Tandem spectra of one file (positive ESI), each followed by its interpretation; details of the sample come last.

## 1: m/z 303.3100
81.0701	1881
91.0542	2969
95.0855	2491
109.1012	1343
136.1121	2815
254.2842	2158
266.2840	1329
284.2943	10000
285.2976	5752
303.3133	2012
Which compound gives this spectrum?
Fragments with one fitting formula: 95.0855 C7H11+, 91.0542 C7H7+, 81.0701 C6H9+. No confident formula. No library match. Retention 6.0 min.

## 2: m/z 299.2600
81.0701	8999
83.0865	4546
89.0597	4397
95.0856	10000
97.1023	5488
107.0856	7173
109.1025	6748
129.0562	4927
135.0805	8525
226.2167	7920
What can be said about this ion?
Best ion formula, uncertain: C18H35O3+. Estimated probability 0.69. Retention 4.6 min.
Assigned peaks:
- 81.0701 = C6H9+
- 83.0865 = C6H11+
- 95.0856 = C7H11+
- 107.0856 = C8H11+
- 135.0805 = C9H11O+

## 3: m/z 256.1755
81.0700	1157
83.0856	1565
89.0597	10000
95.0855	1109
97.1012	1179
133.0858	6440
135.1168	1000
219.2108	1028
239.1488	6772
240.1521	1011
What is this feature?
[M+NH4]+ of C10H22O6; best candidate, uncertain: pentaethylene glycol, OCCOCCOCCOCCOCCO. Estimated probability 0.52. Retention 0.6 min.
Assigned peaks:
- 81.0700 = C6H9+
- 83.0856 = C6H11+
- 89.0597 = C4H9O2+
- 95.0855 = C7H11+
- 97.1012 = C7H13+
- 133.0858 = C6H13O3+
- 239.1488 = C10H23O6+
Candidates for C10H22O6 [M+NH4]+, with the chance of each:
- 0.52 pentaethylene glycol, OCCOCCOCCOCCOCCO
- 0.48 other

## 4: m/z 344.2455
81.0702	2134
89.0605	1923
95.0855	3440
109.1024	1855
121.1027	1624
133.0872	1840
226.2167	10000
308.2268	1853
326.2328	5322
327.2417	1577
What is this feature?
Fragments with one fitting formula: 95.0855 C7H11+, 89.0605 C4H9O2+, 81.0702 C6H9+. No confident formula. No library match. Retention 4.4 min.

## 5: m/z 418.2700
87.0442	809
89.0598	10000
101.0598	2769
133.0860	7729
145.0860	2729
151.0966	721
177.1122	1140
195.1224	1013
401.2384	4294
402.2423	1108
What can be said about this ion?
Fragments with one fitting formula: 89.0598 C4H9O2+, 87.0442 C4H7O2+. No confident formula. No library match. Retention 2.6 min.

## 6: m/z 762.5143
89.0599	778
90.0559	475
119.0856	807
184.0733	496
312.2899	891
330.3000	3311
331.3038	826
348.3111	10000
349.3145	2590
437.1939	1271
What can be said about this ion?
Fragments with one fitting formula: 119.0856 C9H11+, 89.0599 C4H9O2+. No confident formula. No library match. Retention 5.4 min.

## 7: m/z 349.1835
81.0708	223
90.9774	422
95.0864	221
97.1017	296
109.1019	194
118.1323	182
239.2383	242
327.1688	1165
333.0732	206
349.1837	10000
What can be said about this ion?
The ion is C14H30NaO8+. This ion alone may not settle the call. Retention 2.0 min.

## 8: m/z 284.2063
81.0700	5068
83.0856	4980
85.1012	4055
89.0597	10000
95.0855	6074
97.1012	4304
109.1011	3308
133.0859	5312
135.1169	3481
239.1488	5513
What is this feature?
Losses from the precursor: C2H7N to 239.1488. Fragments with one fitting formula: 85.1012 C6H13+, 83.0856 C6H11+, 81.0700 C6H9+. No confident formula. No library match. Retention 1.2 min.

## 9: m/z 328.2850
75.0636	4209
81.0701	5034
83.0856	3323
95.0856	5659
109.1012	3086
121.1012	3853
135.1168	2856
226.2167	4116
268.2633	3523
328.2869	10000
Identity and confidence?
Best ion formula, uncertain: C19H38NO3+. A better scan would help confirm this. Estimated probability 0.81. Retention 5.6 min.
Assigned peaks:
- 81.0701 = C6H9+
- 83.0856 = C6H11+
- 95.0856 = C7H11+
- 109.1012 = C8H13+
- 226.2167 = C14H28NO+
- 268.2633 = C17H34NO+
- 328.2869 = C19H38NO3+ precursor

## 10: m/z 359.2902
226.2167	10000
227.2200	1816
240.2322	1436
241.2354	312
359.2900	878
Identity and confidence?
Ion C19H39N2O4+, likely [M+H]+ of C19H38N2O4; structure open. Estimated probability 0.73. Retention 5.1 min.
Assigned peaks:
- 226.2167 = C14H28NO+
- 240.2322 = C15H30NO+
- 359.2900 = C19H39N2O4+ precursor
Candidates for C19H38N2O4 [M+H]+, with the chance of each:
- 0.14 CCCCCCCCCCCC(=O)NCCN(CCO)C(C)C(=O)O
- 0.11 CCCCCCCCCCCC(=O)NCCN(CCO)CCC(=O)O
- 0.75 other

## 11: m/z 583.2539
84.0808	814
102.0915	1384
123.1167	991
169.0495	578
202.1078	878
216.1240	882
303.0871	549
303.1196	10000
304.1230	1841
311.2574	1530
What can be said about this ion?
Best ion formula, uncertain: C30H40NaO10+. This ion alone may not settle the call. Estimated probability 0.66. Retention 3.9 min.
Assigned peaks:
- 169.0495 = C8H9O4+
- 303.0871 = C16H15O6+
- 303.1196 = C15H20NaO5+

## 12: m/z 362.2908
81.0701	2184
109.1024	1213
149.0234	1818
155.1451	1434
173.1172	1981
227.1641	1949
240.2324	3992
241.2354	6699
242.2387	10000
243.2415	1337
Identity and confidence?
Fragments with one fitting formula: 81.0701 C6H9+. No confident formula. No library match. Retention 4.8 min.

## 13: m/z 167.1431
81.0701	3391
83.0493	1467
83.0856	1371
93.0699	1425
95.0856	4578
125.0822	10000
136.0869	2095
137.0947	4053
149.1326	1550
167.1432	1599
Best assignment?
Ion C11H19O+, likely [M+H]+ of C11H18O; structure open. Estimated probability 0.79. Retention 0.1 min.
Assigned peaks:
- 81.0701 = C6H9+
- 83.0493 = C5H7O+
- 83.0856 = C6H11+
- 93.0699 = C7H9+
- 95.0856 = C7H11+
- 149.1326 = C11H17+
- 167.1432 = C11H19O+ precursor

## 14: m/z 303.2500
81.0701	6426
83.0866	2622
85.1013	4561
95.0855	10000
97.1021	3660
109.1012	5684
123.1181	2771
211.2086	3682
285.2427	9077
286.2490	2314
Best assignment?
Fragments with one fitting formula: 97.1021 C7H13+, 95.0855 C7H11+, 85.1013 C6H13+, 81.0701 C6H9+. No confident formula. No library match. Retention 0.1 min.

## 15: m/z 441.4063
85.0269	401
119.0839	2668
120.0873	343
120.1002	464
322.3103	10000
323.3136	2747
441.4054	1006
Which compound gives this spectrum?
Tentative formulas, best first: C26H53N2O3+ (29% of fragment height). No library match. Retention 6.2 min.

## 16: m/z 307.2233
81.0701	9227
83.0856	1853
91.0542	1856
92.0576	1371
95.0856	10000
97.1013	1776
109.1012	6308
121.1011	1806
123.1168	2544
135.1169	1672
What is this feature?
Fragments with one fitting formula: 109.1012 C8H13+, 97.1013 C7H13+, 95.0856 C7H11+, 91.0542 C7H7+, 83.0856 C6H11+, 81.0701 C6H9+. No confident formula. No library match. Retention 6.4 min.

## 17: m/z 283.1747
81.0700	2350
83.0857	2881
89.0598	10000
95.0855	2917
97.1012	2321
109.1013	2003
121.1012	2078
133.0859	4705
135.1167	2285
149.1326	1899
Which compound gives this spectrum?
[M+H]+ of C12H26O7; best candidate, uncertain: Hexaethylene glycol, OCCOCCOCCOCCOCCOCCO. Estimated probability 0.56. Retention 0.6 min.
Assigned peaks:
- 81.0700 = C6H9+
- 83.0857 = C6H11+
- 89.0598 = C4H9O2+
- 95.0855 = C7H11+
- 97.1012 = C7H13+
- 109.1013 = C8H13+
- 133.0859 = C6H13O3+
- 149.1326 = C11H17+
Candidates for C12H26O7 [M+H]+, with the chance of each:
- 0.56 Hexaethylene glycol, OCCOCCOCCOCCOCCOCCO
- 0.04 OCCOCCOCCOCCOCCC(O)CO
- 0.40 other

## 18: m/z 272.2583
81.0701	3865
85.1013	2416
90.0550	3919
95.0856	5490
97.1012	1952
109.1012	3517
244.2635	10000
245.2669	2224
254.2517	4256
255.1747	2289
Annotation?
Losses from the precursor: CO to 244.2635. Fragments with one fitting formula: 97.1012 C7H13+, 90.0550 C3H8NO2+, 85.1013 C6H13+. No confident formula. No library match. Retention 6.2 min.

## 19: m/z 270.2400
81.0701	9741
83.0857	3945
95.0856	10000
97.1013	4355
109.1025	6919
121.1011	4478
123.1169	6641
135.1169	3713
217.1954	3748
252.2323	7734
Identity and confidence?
No confident formula. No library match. Retention 4.5 min.

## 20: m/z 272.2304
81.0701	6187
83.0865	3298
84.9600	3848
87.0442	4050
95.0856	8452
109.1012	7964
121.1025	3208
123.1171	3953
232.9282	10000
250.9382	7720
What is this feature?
No confident formula. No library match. Retention 2.1 min.

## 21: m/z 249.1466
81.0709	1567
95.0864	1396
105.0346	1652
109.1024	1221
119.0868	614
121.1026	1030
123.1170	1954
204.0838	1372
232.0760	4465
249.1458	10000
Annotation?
Fragments with one fitting formula: 95.0864 C7H11+, 81.0709 C6H9+. No confident formula. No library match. Retention 3.8 min.

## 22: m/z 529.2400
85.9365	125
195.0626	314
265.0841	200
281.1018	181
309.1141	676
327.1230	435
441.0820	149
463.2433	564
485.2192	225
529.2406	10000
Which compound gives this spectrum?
Tentative formulas, best first: C27H38NaO9+ (85% of fragment height). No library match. Retention 2.2 min.

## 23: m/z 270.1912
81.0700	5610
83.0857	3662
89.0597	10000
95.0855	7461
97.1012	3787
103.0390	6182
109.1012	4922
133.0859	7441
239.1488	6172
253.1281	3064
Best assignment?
Losses from the precursor: CH5N to 239.1488. No confident formula. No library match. Retention 2.3 min.

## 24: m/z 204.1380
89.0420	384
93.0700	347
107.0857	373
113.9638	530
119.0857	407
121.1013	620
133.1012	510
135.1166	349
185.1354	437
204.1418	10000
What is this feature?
Fragments with one fitting formula: 133.1012 C10H13+, 119.0857 C9H11+, 107.0857 C8H11+, 93.0700 C7H9+. No confident formula. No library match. Retention 5.9 min.

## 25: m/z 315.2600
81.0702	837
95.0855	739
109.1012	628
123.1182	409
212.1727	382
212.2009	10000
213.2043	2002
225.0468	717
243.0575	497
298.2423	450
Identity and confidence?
Fragments with one fitting formula: 109.1012 C8H13+, 95.0855 C7H11+, 81.0702 C6H9+. No confident formula. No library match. Retention 4.2 min.

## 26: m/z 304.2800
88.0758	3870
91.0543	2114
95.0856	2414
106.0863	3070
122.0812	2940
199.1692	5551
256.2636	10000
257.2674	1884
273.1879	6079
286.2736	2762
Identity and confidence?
Fragments with one fitting formula: 95.0856 C7H11+, 91.0543 C7H7+, 88.0758 C4H10NO+. No confident formula. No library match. Retention 5.6 min.

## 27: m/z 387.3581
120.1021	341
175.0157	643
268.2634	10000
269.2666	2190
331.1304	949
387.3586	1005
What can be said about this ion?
Likely CCCCCCCCCCCCCC(=O)NCCC[N+](C)(C)CC(O)CO or a close isomer (C22H47N2O3, [M]+). Likely class: Fatty Acyls. Estimated probability 0.78. Retention 5.4 min.
Assigned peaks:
- 268.2634 = C17H34NO+
- 387.3586 = C22H47N2O3+ precursor
Candidates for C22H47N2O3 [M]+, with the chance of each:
- 0.78 CCCCCCCCCCCCCC(=O)NCCC[N+](C)(C)CC(O)CO
- 0.22 other

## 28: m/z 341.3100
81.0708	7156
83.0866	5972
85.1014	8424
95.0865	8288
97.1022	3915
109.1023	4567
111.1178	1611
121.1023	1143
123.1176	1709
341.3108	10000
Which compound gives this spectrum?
Fragments with one fitting formula: 111.1178 C8H15+, 95.0865 C7H11+, 85.1014 C6H13+, 81.0708 C6H9+. No confident formula. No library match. Retention 0.3 min.

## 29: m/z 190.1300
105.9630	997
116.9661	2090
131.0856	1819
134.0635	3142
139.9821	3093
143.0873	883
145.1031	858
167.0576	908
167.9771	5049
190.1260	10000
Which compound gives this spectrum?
No confident formula. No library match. Retention 3.9 min.

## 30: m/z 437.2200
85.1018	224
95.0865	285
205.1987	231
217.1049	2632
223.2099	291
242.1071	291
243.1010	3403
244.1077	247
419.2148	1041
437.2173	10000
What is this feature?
Fragments with one fitting formula: 95.0865 C7H11+, 85.1018 C6H13+. No confident formula. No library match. Retention 1.3 min.

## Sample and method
Listed for the study as a whole: Homo sapiens, Propionibacterium acnes
Mass spectrometer: Q Exactive
Study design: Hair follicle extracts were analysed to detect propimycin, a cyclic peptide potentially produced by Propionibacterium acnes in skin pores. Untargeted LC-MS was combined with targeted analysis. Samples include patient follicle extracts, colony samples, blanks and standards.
Preparation in this study: Hair follicle extracts analysed by LC-MS/MS on a Q Exactive (untargeted); targeted detection on a triple quadrupole.
Study: hair follicles propimycin detection
Repository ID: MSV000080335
